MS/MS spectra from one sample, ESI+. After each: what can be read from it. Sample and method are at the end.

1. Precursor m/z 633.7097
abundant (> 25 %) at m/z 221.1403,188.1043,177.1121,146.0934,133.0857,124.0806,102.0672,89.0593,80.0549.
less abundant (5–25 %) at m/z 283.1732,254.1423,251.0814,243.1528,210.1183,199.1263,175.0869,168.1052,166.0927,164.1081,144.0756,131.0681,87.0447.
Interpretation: By mass alone: 89.0593 C4H9O2+, 87.0447 C4H7O2+. tR 4.3 min.

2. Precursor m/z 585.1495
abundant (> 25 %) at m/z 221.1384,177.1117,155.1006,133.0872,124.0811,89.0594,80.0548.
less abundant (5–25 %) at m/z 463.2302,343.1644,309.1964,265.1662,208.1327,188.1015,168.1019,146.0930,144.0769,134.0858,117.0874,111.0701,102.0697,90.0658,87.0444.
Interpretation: By mass alone: 89.0594 C4H9O2+, 87.0444 C4H7O2+. tR 4.2 min.

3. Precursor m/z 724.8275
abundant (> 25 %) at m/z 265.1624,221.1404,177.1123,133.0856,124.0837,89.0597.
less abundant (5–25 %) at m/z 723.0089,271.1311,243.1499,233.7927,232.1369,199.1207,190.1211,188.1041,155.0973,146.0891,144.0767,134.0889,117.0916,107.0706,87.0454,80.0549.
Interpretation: By mass alone: 117.0916 C6H13O2+, 107.0706 C4H11O3+, 89.0597 C4H9O2+. tR 4.3 min.

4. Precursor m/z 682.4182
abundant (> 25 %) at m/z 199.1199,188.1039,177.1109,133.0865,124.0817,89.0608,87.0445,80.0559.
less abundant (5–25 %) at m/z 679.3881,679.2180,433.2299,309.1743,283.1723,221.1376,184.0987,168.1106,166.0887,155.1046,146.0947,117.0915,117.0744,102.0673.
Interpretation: Ion formula probably C29H64NO16+. This spectrum alone may not be enough to confirm it. tR 4.4 min.

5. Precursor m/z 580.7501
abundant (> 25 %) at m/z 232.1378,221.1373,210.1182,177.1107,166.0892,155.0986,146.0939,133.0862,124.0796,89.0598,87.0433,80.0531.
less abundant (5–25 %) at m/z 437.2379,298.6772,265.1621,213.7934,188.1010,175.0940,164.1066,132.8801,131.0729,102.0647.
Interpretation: By mass alone: 133.0862 C6H13O3+, 89.0598 C4H9O2+, 87.0433 C4H7O2+. tR 4.2 min.

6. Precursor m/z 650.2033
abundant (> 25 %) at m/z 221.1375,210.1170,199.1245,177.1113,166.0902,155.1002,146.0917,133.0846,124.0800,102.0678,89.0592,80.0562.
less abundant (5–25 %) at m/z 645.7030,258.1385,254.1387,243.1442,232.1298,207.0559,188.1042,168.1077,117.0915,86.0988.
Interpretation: By mass alone: 146.0917 C5H12N3O2+, 117.0915 C6H13O2+, 89.0592 C4H9O2+. tR 4.3 min.

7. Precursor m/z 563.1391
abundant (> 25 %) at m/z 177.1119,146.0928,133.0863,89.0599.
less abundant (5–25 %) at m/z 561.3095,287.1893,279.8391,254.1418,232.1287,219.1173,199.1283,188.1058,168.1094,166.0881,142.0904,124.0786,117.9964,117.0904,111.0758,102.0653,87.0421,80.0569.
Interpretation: By mass alone: 133.0863 C6H13O3+, 102.0653 C3H8N3O+, 89.0599 C4H9O2+. tR 4.1 min.

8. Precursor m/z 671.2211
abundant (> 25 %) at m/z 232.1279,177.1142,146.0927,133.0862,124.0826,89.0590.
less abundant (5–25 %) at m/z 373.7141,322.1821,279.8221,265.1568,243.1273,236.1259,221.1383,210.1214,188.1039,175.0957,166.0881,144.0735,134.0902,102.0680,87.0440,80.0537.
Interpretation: By mass alone: 133.0862 C6H13O3+, 89.0590 C4H9O2+, 87.0440 C4H7O2+. tR 4.4 min.

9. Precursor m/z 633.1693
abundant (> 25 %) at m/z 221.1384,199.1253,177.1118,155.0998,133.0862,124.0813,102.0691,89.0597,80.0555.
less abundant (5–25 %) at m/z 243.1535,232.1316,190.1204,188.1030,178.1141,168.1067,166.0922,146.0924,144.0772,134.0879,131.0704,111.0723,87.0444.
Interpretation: By mass alone: 133.0862 C6H13O3+, 89.0597 C4H9O2+, 87.0444 C4H7O2+. tR 4.2 min.

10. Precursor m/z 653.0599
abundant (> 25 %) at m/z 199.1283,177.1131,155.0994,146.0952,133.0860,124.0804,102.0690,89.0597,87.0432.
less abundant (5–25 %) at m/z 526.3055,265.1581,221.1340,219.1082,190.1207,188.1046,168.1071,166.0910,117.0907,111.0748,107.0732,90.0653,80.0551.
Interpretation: By mass alone: 89.0597 C4H9O2+, 87.0432 C4H7O2+. tR 4.4 min.

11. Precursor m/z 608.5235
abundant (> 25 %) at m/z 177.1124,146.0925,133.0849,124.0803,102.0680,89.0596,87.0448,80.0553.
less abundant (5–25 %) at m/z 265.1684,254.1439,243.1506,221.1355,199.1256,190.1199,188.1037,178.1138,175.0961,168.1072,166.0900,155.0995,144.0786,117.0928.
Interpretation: Ion formula probably C37H70NO5+. This spectrum alone may not be enough to confirm it. tR 4.3 min.

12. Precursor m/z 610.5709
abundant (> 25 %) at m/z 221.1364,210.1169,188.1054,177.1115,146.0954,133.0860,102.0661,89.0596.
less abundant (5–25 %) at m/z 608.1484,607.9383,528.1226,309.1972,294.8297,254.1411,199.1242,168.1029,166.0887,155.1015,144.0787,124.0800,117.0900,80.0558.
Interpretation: By mass alone: 168.1029 C9H14NO2+, 102.0661 C3H8N3O+, 89.0596 C4H9O2+. tR 4.2 min.

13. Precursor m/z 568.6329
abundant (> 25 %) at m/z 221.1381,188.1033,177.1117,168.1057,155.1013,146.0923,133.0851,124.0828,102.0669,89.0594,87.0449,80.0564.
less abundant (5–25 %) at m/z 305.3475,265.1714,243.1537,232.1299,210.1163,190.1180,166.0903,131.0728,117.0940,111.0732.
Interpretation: By mass alone: 146.0923 C5H12N3O2+, 89.0594 C4H9O2+, 87.0449 C4H7O2+. tR 4.4 min.

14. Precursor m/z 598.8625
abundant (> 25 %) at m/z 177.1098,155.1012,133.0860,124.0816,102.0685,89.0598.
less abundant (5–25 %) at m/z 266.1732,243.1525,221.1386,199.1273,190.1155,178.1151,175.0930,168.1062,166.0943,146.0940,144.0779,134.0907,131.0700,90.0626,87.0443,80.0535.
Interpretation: By mass alone: 89.0598 C4H9O2+, 87.0443 C4H7O2+. tR 4.3 min.

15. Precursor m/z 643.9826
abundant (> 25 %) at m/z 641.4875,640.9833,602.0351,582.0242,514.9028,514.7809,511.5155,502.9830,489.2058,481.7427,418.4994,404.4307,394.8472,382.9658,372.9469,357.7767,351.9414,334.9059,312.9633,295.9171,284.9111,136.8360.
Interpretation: Likely inorganic or metal-containing ion. Confidence 0.65. tR 2.0 min.

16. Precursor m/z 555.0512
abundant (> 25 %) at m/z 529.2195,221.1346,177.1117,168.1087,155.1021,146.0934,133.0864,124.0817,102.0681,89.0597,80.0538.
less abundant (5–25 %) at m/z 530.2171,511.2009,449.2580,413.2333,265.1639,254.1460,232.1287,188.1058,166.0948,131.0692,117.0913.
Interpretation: By mass alone: 133.0864 C6H13O3+, 117.0913 C6H13O2+, 89.0597 C4H9O2+. tR 4.4 min.

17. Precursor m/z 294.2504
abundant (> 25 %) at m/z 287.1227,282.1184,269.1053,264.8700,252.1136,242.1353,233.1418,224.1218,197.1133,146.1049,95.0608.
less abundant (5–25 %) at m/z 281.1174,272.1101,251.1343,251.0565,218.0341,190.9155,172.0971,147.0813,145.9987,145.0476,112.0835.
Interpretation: No annotation. tR 4.6 min.

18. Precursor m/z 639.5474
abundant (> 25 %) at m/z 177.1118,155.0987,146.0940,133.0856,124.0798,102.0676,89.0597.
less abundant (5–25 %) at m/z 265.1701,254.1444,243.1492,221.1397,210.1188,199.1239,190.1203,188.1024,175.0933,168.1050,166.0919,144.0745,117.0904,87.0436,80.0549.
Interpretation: By mass alone: 89.0597 C4H9O2+, 87.0436 C4H7O2+. tR 4.3 min.

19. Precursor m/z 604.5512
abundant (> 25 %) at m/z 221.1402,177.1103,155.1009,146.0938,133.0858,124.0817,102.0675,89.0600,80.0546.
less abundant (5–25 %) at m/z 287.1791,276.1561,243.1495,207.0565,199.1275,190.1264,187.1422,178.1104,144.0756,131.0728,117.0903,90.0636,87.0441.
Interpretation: By mass alone: 89.0600 C4H9O2+, 87.0441 C4H7O2+. tR 4.3 min.

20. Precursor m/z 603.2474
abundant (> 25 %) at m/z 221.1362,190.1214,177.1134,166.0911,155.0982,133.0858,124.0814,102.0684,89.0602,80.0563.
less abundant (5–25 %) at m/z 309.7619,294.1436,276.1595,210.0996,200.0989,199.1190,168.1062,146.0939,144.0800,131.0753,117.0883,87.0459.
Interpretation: By mass alone: 144.0800 C10H10N+, 89.0602 C4H9O2+. tR 4.4 min.

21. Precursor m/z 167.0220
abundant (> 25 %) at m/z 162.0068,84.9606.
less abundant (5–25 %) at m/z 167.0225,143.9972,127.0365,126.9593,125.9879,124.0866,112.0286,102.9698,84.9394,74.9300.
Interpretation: Likely inorganic or metal-containing ion. Confidence 0.80. tR 1.8 min.

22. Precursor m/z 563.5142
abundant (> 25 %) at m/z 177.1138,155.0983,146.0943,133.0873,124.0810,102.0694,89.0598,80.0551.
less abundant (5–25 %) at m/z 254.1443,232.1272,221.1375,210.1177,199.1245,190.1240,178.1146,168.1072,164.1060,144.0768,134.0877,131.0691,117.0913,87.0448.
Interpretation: By mass alone: 117.0913 C6H13O2+, 89.0598 C4H9O2+, 87.0448 C4H7O2+. tR 4.3 min.

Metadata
Organism or sample type: Homo sapiens
Mass spectrometer: impact
Method: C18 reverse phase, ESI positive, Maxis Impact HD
Clinical group: healthy
Material: feces
Extract: ethanol-water (9:1)
Time: day 6
Data set: Malawi Legume Study
